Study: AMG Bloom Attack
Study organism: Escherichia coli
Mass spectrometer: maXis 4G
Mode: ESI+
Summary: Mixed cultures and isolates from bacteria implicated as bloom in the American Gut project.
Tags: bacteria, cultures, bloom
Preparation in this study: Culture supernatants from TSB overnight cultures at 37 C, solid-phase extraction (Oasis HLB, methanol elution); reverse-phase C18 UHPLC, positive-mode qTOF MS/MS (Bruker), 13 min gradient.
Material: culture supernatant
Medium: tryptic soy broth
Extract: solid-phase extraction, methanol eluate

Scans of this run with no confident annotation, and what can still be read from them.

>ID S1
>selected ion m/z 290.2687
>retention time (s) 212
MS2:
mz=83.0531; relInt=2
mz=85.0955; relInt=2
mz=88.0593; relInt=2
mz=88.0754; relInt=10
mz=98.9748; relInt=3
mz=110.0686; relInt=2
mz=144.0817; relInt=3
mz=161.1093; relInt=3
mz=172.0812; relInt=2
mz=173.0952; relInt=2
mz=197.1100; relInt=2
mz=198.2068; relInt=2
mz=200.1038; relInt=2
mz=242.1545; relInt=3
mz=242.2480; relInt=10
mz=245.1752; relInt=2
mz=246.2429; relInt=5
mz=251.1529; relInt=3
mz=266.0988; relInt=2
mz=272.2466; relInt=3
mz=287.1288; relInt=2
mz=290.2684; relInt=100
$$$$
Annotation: Best ion formula, uncertain: C16H36NO3+.

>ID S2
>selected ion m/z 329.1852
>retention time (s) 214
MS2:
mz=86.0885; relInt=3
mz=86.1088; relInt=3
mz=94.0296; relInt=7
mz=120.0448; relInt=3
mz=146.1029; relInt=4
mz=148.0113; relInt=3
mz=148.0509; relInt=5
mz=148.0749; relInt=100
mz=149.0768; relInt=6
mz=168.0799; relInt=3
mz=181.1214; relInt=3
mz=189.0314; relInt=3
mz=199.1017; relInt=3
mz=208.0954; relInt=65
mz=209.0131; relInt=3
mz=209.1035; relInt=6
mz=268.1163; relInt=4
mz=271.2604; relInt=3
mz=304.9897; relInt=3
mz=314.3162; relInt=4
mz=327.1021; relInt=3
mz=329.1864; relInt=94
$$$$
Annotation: Best ion formula, uncertain: C19H25N2O3+. (p = 0.67).
Peak assignments: 148.0749: C9H10NO+; 208.0954: C11H14NO3+; 209.1035: C14H13N2+; 329.1864: C19H25N2O3+ precursor

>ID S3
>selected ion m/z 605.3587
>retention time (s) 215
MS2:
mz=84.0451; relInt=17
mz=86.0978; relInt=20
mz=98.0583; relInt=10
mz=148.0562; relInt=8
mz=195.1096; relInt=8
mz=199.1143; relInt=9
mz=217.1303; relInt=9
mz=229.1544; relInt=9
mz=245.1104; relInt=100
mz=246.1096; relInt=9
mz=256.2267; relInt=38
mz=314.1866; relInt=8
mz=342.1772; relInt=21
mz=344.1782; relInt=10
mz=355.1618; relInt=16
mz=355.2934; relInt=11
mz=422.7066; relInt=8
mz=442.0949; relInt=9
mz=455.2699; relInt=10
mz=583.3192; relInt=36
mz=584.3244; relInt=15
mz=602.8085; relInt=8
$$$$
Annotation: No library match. No confident formula. Small ions: 84.0451 C4H6NO+.
